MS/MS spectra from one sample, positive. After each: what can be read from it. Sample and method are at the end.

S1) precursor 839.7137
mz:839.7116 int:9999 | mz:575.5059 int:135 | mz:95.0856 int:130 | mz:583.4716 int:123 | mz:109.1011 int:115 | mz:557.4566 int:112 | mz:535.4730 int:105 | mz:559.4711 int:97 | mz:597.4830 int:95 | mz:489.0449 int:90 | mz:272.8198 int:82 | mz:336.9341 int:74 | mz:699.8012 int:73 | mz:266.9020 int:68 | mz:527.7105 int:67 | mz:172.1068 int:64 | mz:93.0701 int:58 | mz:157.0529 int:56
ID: Ion C52H96NaO6+, likely [M+Na]+ of C52H96O6; structure open. Class: Glycerolipids. This scan alone may not settle the call. Observed at 12.3 min. Energy setting: 35.
Peak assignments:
- 839.7116 C52H96NaO6+ precursor
- 583.4716 C36H64NaO4+
- 575.5059 C37H67O4+
- 535.4730 C34H63O4+
- 109.1011 C8H13+
- 95.0856 C7H11+
- 93.0701 C7H9+

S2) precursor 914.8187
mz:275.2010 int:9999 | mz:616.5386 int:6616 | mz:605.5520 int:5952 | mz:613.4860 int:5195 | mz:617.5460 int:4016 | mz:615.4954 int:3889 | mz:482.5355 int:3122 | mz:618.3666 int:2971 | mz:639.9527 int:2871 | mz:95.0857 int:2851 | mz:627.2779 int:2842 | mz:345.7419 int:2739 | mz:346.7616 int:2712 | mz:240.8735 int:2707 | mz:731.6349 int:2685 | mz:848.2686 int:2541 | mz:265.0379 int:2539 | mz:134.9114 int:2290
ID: Best ion formula, uncertain: C58H108NO6+. Observed at 12.3 min. Energy setting: 35.

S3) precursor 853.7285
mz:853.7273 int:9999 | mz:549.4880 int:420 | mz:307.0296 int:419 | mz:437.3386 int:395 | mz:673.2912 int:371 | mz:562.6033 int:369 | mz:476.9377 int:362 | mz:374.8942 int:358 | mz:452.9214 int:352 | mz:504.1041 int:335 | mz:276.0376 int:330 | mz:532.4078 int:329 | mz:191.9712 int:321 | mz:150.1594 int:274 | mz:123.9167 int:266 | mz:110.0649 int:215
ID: Best ion formula, uncertain: C53H98NaO6+. This scan alone may not settle the call. Observed at 12.3 min. Energy setting: 35.

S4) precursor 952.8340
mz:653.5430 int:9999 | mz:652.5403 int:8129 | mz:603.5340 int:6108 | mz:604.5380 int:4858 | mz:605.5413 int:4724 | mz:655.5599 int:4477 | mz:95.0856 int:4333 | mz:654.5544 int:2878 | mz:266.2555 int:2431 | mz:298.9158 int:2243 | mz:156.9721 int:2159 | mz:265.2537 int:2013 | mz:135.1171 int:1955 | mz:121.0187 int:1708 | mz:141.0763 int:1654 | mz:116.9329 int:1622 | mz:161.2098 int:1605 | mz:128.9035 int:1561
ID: Composition C61H110NO6+; not identified further. Observed at 12.3 min. Energy setting: 35.

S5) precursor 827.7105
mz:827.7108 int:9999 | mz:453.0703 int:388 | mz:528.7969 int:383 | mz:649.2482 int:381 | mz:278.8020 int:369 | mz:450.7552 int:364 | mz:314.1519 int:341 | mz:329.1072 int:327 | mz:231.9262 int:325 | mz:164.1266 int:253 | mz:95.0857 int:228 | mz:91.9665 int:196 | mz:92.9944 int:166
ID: Best ion formula, uncertain: C53H95O6+. This scan alone may not settle the call. Observed at 12.3 min. Energy setting: 35.

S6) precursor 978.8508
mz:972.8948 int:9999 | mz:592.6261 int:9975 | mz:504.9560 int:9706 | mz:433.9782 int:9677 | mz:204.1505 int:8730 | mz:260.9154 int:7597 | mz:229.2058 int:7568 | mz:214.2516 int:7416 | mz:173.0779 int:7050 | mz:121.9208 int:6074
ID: Best ion formula, uncertain: C63H112NO6+. Some main peaks are unassigned, so the spectrum may be mixed. Observed at 12.3 min. Energy setting: 35.

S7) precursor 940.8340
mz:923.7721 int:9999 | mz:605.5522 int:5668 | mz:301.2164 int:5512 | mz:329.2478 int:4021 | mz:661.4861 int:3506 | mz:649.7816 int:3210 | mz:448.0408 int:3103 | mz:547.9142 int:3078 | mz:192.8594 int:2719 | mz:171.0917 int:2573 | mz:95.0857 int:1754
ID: Best ion formula, uncertain: C60H110NO6+. Observed at 12.3 min. Energy setting: 35.

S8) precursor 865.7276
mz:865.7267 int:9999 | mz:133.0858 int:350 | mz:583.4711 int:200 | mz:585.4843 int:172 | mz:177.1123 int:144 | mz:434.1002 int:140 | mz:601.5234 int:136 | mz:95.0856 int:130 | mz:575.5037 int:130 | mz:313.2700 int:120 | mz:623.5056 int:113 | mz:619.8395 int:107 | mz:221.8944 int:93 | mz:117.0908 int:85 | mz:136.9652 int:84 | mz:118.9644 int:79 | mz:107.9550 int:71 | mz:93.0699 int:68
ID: Ion C54H98NaO6+, likely [M+Na]+ of C54H98O6; structure open. Class: Glycerolipids. This scan alone may not settle the call. Observed at 12.3 min. Energy setting: 35.
Peak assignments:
- 865.7267 C54H98NaO6+ precursor
- 585.4843 C36H66NaO4+
- 117.0908 C6H13O2+
- 95.0856 C7H11+
- 93.0699 C7H9+

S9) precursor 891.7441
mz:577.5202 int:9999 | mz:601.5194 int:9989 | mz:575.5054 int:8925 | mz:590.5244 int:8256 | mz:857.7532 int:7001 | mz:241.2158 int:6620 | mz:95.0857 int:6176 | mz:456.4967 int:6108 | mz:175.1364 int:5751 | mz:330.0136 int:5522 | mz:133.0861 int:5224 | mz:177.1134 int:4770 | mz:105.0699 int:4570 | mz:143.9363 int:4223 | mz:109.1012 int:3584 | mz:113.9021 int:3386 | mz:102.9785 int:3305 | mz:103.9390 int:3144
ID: Best ion formula, uncertain: C56H100NaO6+. Observed at 12.3 min. Energy setting: 35.
Peak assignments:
- 577.5202 C37H69O4+
- 575.5054 C37H67O4+
- 241.2158 C15H29O2+
- 109.1012 C8H13+
- 105.0699 C8H9+
- 102.9785 C4NaO2+
- 95.0857 C7H11+

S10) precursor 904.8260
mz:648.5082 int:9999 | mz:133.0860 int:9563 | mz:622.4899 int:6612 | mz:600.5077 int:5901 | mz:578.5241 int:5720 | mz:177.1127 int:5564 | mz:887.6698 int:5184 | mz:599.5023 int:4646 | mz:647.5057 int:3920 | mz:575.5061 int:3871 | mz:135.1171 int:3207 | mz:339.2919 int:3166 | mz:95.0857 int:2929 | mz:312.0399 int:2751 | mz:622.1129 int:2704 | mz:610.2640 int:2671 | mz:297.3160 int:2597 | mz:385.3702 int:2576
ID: Composition C57H108NO6+; not identified further. The selected precursor is its M+2 isotope peak. The spectrum may be mixed. Observed at 12.3 min. Energy setting: 35.

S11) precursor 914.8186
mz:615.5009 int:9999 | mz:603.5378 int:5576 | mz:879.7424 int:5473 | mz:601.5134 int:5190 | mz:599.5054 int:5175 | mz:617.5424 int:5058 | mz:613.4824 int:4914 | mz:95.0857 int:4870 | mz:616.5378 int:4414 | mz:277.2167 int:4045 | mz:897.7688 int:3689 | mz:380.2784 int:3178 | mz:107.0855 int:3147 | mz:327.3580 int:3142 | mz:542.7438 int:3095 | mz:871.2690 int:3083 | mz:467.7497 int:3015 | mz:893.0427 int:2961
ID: Composition C58H108NO6+; not identified further. Observed at 12.3 min. Energy setting: 35.

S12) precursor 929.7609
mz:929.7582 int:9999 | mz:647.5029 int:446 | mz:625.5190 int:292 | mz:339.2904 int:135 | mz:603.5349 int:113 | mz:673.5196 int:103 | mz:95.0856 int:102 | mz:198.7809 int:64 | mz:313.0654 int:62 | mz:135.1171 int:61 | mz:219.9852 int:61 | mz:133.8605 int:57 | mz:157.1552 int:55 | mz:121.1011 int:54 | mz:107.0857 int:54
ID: Best ion formula, uncertain: C59H102NaO6+. Observed at 12.3 min. Energy setting: 35.
Peak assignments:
- 929.7582 C59H102NaO6+ precursor
- 673.5196 C43H70NaO4+
- 339.2904 C21H39O3+
- 107.0857 C8H11+
- 95.0856 C7H11+

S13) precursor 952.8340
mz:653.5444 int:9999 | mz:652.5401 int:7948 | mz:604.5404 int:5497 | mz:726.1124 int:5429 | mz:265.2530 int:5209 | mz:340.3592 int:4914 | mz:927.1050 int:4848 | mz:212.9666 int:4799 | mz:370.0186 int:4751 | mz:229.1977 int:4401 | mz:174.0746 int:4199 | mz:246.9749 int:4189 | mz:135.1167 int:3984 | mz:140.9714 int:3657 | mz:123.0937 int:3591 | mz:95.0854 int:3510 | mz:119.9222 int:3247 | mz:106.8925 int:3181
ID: Composition C61H110NO6+; not identified further. Observed at 12.4 min. Energy setting: 35.

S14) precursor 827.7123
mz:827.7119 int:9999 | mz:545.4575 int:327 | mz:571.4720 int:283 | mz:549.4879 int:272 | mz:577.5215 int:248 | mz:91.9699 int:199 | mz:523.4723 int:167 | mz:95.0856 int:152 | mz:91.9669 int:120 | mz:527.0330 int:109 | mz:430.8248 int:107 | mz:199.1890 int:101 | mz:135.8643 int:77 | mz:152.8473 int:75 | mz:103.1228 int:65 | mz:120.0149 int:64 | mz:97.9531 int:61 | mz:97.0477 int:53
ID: Ion C53H95O6+, likely [M+H]+ of C53H94O6; structure open. This scan alone may not settle the call. Observed at 12.4 min. Energy setting: 35.
Peak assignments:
- 827.7119 C53H95O6+ precursor
- 577.5215 C37H69O4+
- 571.4720 C37H63O4+
- 549.4879 C35H65O4+
- 545.4575 C35H61O4+
- 523.4723 C33H63O4+
- 95.0856 C7H11+

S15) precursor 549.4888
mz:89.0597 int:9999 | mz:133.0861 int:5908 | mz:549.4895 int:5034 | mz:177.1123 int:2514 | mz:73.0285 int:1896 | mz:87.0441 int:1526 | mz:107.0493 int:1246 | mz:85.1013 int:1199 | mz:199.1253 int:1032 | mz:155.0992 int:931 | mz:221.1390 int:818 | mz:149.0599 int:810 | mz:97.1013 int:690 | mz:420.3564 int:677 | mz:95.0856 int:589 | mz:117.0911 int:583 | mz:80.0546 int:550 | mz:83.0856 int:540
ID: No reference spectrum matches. No confident formula. Low-mass fragments fit 133.0861 C6H13O3+, 117.0911 C6H13O2+, 107.0493 C7H7O+, 97.1013 C7H13+, 95.0856 C7H11+, 89.0597 C4H9O2+, 87.0441 C4H7O2+, 85.1013 C6H13+, 83.0856 C6H11+, 73.0285 C3H5O2+. The spectrum may be mixed. Observed at 12.4 min. Energy setting: 35.

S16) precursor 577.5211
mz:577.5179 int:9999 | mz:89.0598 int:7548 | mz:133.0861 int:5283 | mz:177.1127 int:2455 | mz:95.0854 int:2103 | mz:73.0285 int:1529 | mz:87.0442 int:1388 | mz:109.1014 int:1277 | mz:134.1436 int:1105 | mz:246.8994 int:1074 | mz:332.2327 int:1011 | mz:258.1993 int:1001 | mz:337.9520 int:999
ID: Composition C37H69O4+; not identified further. Class: Glycerolipids. This scan alone may not settle the call. The spectrum may be mixed. Observed at 12.4 min. Energy setting: 35.
Peak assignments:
- 577.5179 C37H69O4+ precursor
- 109.1014 C8H13+
- 95.0854 C7H11+
- 87.0442 C4H7O2+
- 73.0285 C3H5O2+

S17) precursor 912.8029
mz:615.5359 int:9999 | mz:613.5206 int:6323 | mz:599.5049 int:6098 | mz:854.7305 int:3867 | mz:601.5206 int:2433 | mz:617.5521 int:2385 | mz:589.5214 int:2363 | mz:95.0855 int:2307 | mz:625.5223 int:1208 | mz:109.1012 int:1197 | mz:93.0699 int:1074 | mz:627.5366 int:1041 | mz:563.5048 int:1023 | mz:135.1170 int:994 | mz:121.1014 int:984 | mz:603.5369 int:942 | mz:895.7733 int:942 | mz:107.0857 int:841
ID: Best ion formula, uncertain: C58H106NO6+. Observed at 12.4 min. Energy setting: 35.
Peak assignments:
- 895.7733 C58H103O6+
- 627.5366 C41H71O4+
- 617.5521 C40H73O4+
- 615.5359 C40H71O4+
- 613.5206 C40H69O4+
- 603.5369 C39H71O4+
- 601.5206 C39H69O4+
- 599.5049 C39H67O4+
- 589.5214 C38H69O4+
- 563.5048 C36H67O4+
- 109.1012 C8H13+
- 107.0857 C8H11+
- 95.0855 C7H11+
- 93.0699 C7H9+

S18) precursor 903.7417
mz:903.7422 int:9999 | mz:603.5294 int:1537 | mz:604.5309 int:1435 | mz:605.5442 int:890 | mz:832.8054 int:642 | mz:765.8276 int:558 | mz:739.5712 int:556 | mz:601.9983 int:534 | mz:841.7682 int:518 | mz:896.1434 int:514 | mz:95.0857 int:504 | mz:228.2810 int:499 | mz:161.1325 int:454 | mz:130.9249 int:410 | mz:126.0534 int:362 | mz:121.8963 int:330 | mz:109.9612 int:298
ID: Best ion formula, uncertain: C59H99O6+. This scan alone may not settle the call. The spectrum may be mixed. Observed at 12.4 min. Energy setting: 35.

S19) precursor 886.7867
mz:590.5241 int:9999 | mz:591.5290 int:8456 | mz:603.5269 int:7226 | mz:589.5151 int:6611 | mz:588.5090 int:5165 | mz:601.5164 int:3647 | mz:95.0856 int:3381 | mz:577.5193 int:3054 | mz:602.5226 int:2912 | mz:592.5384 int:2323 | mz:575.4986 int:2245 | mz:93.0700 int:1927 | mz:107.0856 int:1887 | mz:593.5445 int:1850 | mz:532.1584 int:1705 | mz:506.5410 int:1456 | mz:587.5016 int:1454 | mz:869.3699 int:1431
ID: Composition C56H104NO6+; not identified further. Observed at 12.4 min. Energy setting: 35.

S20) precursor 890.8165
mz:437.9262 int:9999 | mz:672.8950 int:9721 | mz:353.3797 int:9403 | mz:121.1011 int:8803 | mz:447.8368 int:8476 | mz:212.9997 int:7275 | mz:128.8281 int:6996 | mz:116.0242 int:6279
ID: Composition C56H108NO6+; not identified further. This scan alone may not settle the call. Some main peaks are unassigned, so the spectrum may be mixed. Observed at 12.4 min. Energy setting: 35.

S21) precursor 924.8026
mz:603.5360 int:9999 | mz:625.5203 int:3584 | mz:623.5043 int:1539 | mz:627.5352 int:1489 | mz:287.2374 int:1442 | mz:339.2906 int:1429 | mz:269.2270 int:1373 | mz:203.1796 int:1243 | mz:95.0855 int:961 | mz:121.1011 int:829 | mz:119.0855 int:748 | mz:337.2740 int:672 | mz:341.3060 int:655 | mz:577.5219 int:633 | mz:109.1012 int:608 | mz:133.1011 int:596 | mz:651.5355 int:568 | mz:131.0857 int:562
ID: Best ion formula, uncertain: C59H106NO6+. Observed at 12.4 min. Energy setting: 35.
Peak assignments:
- 651.5355 C43H71O4+
- 627.5352 C41H71O4+
- 625.5203 C41H69O4+
- 623.5043 C41H67O4+
- 603.5360 C39H71O4+
- 341.3060 C21H41O3+
- 339.2906 C21H39O3+
- 337.2740 C21H37O3+
- 287.2374 C20H31O+
- 269.2270 C20H29+
- 203.1796 C15H23+
- 133.1011 C10H13+
- 131.0857 C10H11+
- 119.0855 C9H11+
- 109.1012 C8H13+
- 95.0855 C7H11+

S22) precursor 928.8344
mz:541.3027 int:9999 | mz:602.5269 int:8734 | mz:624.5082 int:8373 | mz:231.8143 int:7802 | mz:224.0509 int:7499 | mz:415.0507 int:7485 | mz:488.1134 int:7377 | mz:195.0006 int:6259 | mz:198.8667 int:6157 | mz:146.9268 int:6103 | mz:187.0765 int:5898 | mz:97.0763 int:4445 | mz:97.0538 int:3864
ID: Best ion formula, uncertain: C59H110NO6+. Some main peaks are unassigned, so the spectrum may be mixed. Observed at 12.4 min. Energy setting: 35.

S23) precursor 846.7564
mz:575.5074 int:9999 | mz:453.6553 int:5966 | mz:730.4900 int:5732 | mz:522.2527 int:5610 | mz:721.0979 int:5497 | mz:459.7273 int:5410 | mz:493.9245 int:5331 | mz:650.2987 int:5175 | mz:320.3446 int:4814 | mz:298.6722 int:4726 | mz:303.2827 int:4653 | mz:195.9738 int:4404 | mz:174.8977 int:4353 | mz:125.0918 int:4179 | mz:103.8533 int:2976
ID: Best ion formula, uncertain: C53H100NO6+. Some main peaks are unassigned, so the spectrum may be mixed. Observed at 12.4 min. Energy setting: 35.

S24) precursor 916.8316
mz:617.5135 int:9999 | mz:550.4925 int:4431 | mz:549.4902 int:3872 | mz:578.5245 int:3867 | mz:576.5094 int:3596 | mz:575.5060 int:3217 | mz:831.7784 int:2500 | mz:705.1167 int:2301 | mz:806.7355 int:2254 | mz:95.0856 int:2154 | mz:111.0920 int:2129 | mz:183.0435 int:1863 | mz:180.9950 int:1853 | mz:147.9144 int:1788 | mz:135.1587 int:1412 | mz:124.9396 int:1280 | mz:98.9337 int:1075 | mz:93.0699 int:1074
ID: Best ion formula, uncertain: C58H110NO6+. Observed at 12.4 min. Energy setting: 35.
Peak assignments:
- 831.7784 C54H103O5+
- 617.5135 C39H69O5+
- 576.5094 C37H68O4+•
- 575.5060 C37H67O4+
- 549.4902 C35H65O4+
- 183.0435 C12H7O2+
- 95.0856 C7H11+
- 93.0699 C7H9+

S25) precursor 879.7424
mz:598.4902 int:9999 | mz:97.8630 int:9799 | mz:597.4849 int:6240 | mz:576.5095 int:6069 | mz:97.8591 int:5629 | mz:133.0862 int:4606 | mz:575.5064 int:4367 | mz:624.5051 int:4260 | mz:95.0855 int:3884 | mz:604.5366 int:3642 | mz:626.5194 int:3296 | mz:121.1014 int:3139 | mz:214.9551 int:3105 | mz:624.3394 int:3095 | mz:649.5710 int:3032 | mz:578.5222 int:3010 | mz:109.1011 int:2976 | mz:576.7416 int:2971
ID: Best ion formula, uncertain: C55H100NaO6+. This scan alone may not settle the call. Observed at 12.4 min. Energy setting: 35.

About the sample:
Organism: Homo sapiens
Acquired on: Obitrap ID-X Tribrid
Study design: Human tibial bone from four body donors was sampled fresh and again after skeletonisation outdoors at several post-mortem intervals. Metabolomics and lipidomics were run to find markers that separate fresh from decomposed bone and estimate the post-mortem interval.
This injection: method: reversed-phase C18, positive ESI, lipidomics; decomposition stage: Fresh; material: tibial bone; clinical group: deceased body donor; time: 2-10 days (fresh, pre-placement)
Data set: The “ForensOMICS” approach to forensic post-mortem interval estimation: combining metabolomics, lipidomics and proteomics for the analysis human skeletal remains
